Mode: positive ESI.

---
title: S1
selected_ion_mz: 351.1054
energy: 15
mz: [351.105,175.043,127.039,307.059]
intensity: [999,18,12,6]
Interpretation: Ion formula probably C15H20NaO8+. This scan alone may not settle the call.

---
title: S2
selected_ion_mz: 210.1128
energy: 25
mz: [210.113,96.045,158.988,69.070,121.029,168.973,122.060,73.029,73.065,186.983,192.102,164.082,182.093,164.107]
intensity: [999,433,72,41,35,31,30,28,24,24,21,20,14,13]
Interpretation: Ion formula probably C11H16NO3+. Estimated probability 0.58.
Chance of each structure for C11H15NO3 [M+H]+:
  6-(4-oxo-1-pyridinyl)hexanoic acid, O=C(O)CCCCCn1ccc(=O)cc1 (0.11)
  6-pyridin-3-yloxyhexanoic acid, O=C(O)CCCCCOc1cccnc1 (0.05)
  other (0.84)
Fragment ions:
  210.113: precursor
  192.102: C11H14NO2+ loss of H2O
  122.060: C7H8NO+ loss of C4H8O2
  121.029: C7H5O2+ loss of C4H11NO
  96.045: C5H6NO+
  73.065: C4H9O+
  73.029: C3H5O2+
  69.070: C5H9+

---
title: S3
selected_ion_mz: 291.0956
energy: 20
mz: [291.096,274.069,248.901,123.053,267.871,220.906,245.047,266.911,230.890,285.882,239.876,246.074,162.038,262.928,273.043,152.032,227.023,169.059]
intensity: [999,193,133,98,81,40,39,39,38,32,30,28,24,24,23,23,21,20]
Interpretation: Ion formula probably C12H16N2NaO5+.

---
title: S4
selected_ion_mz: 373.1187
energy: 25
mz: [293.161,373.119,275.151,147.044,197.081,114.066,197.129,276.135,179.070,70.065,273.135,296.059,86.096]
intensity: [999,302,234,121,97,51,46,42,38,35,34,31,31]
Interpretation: Ion C14H21N4O6S+, likely [M+H]+ of C14H20N4O6S; structure open. This scan alone may not settle the call. Estimated probability 0.89.
Fragment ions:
  373.119: precursor
  293.161: C14H21N4O3+ loss of SO3
  276.135: C14H18N3O3+ loss of H3NO3S
  275.151: C14H19N4O2+ loss of H2O4S
  197.129: C10H17N2O2+
  197.081: C10H13O4+
  147.044: C9H7O2+
  114.066: C4H8N3O+

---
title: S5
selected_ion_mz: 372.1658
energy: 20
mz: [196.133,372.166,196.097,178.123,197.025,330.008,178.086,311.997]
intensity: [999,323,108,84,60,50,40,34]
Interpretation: Ion formula probably C17H26NO8+. Estimated probability 0.69.
Fragment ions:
  372.166: precursor
  196.133: C11H18NO2+
  196.097: C10H14NO3+
  178.123: C11H16NO+

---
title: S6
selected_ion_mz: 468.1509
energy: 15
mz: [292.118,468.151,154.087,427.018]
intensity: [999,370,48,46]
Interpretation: Ion formula probably C21H26NO11+. Estimated probability 0.66.
Fragment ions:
  468.151: precursor
  292.118: C15H18NO5+
  154.087: C8H12NO2+

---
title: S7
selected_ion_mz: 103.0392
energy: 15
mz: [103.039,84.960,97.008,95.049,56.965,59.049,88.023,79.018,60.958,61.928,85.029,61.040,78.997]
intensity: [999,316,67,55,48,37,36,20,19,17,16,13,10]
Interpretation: Ion C4H7O3+, likely [M+H]+ of C4H6O3; structure open.

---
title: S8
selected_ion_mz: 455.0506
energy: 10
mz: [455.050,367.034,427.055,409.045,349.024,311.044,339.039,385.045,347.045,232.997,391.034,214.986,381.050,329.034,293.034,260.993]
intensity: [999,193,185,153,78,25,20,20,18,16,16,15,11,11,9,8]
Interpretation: Likely metal adduct ion. This scan alone may not settle the call. Estimated probability 0.81.

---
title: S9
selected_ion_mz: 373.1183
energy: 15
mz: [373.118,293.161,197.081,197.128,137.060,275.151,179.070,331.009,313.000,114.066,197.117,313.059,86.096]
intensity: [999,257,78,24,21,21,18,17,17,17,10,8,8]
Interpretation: Ion C14H21N4O6S+, likely [M+H]+ of C14H20N4O6S; structure open. This scan alone may not settle the call. Estimated probability 0.89.
Fragment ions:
  373.118: precursor
  293.161: C14H21N4O3+ loss of SO3
  275.151: C14H19N4O2+ loss of H2O4S
  197.128: C10H17N2O2+
  197.081: C10H13O4+
  179.070: C10H11O3+
  137.060: C8H9O2+
  114.066: C4H8N3O+

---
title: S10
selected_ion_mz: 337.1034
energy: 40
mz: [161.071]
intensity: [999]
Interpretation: Ion formula probably C15H17N2O7+. Estimated probability 0.66.
Fragment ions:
  161.071: C9H9N2O+

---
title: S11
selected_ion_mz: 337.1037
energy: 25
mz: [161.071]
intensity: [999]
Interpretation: Ion formula probably C15H17N2O7+. Estimated probability 0.66.
Fragment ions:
  161.071: C9H9N2O+

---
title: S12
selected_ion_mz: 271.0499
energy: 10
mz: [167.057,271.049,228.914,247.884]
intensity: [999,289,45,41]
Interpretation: Likely siloxane background ion. Estimated probability 0.95.

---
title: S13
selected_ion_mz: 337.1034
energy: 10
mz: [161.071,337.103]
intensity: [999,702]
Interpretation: Ion formula probably C15H17N2O7+. Estimated probability 0.66.
Fragment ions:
  337.103: precursor
  161.071: C9H9N2O+

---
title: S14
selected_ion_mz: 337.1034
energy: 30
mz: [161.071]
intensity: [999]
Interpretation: Ion formula probably C15H17N2O7+. Estimated probability 0.66.
Fragment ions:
  161.071: C9H9N2O+

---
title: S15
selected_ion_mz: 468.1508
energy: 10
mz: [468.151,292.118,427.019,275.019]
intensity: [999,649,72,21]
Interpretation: Ion formula probably C21H26NO11+. Estimated probability 0.66.
Fragment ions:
  468.151: precursor
  292.118: C15H18NO5+

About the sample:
Organism listed for the study: Homo sapiens
Dataset: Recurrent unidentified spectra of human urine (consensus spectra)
